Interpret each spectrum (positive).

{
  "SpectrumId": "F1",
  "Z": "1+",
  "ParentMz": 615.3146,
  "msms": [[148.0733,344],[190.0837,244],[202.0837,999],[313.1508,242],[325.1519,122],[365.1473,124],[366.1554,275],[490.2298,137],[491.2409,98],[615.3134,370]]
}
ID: Tentatively Urobilinogen, CCC1=C(C)C(Cc2[nH]c(Cc3[nH]c(CC4NC(=O)C(C)=C4CC)c(C)c3CCC(=O)O)c(CCC(=O)O)c2C)NC1=O (C33H44N4O6, [M+Na]+). Class: Tetrapyrroles and derivatives. (p = 0.68). It comes off at 231 s.
Peaks:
615.3134: C33H44N4NaO6+ precursor
490.2298: C26H33N3NaO5+ (loss of C7H11NO)
366.1554: C19H23N2NaO4+•
365.1473: C19H22N2NaO4+
325.1519: C17H22N2NaO3+
202.0837: C10H13NNaO2+
190.0837: C9H13NNaO2+
148.0733: C7H11NNaO+
Chance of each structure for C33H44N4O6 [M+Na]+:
0.68 Urobilinogen, CCC1=C(C)C(Cc2[nH]c(Cc3[nH]c(CC4NC(=O)C(C)=C4CC)c(C)c3CCC(=O)O)c(CCC(=O)O)c2C)NC1=O
0.08 CCC1=C(C)C(Cc2[nH]c(Cc3[nH]c(CC4NC(=O)C(CC)=C4C)c(C)c3CCC(=O)O)c(CCC(=O)O)c2C)NC1=O
0.24 other

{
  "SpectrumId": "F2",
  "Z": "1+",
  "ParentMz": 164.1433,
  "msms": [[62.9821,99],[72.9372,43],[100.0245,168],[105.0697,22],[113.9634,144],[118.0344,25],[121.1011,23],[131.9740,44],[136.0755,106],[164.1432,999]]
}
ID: Composition C11H18N+; not identified further. A better scan would help confirm this. It comes off at 236 s.

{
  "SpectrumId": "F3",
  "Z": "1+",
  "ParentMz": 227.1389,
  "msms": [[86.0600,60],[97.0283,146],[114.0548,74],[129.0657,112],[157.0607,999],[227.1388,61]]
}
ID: Likely pentobarbital, CCCC(C)C1(CC)C(=O)NC(=O)NC1=O (C11H18N2O3, [M+H]+). (p = 0.74). It comes off at 237 s.
Peaks:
227.1388: C11H19N2O3+ precursor
157.0607: C6H9N2O3+ (piece *C1(CC)C(=O)NC(=O)NC1=O)
129.0657: C5H9N2O2+ (loss of C6H10O)
114.0548: C5H8NO2+ (loss of C6H11NO)
97.0283: C5H5O2+ (loss of C6H14N2O)
86.0600: C4H8NO+ (loss of C7H11NO2)
Chance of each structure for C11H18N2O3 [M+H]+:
0.74 pentobarbital, CCCC(C)C1(CC)C(=O)NC(=O)NC1=O
0.26 other

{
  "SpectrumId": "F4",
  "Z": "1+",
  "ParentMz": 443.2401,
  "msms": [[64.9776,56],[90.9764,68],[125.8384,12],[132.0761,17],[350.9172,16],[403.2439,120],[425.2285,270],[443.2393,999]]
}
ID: Composition C24H36NaO6+; not identified further. A better scan would help confirm this. (p = 0.94). It comes off at 237 s.
Peaks:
443.2393: C24H36NaO6+ precursor
425.2285: C24H34NaO5+ (loss of H2O)

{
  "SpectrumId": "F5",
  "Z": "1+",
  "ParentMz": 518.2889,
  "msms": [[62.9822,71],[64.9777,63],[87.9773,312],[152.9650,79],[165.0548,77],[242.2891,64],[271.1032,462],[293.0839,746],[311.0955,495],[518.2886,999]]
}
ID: Best ion formula, uncertain: C27H45NNaO5S+. A better scan would help confirm this. (p = 0.64). It comes off at 238 s.
Peaks:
518.2886: C27H45NNaO5S+ precursor
311.0955: C15H19O5S+
293.0839: C15H17O4S+
271.1032: C16H17NOS+•
165.0548: C9H9O3+

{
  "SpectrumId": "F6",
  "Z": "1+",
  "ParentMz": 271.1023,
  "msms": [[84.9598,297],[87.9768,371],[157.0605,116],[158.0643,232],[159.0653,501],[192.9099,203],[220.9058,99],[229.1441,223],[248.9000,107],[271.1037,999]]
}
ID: By mass alone: 157.0605 C6H9N2O3+. It comes off at 239 s.

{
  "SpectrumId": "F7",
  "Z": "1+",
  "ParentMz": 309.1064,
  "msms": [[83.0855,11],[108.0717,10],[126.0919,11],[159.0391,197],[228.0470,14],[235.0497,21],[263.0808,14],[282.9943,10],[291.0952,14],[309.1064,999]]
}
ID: By mass alone: 126.0919 C7H12NO+, 83.0855 C6H11+. It comes off at 239 s.

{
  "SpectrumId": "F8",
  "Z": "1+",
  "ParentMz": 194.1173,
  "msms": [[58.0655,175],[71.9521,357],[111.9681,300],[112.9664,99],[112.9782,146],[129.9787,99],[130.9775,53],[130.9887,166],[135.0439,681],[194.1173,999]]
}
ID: C11H16NO2+; most likely C11H16NO2 as [M]+. No structure assigned. It comes off at 244 s.

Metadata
Organism: Rattus
Instrument: Q Exactive
Preparation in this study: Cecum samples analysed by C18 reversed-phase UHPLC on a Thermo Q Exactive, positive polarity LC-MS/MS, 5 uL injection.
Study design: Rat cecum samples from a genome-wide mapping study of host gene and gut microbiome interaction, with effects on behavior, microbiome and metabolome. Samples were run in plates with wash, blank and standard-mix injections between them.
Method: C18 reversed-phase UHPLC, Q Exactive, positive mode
Material: cecum
Dataset: SEED - Rat Cecum
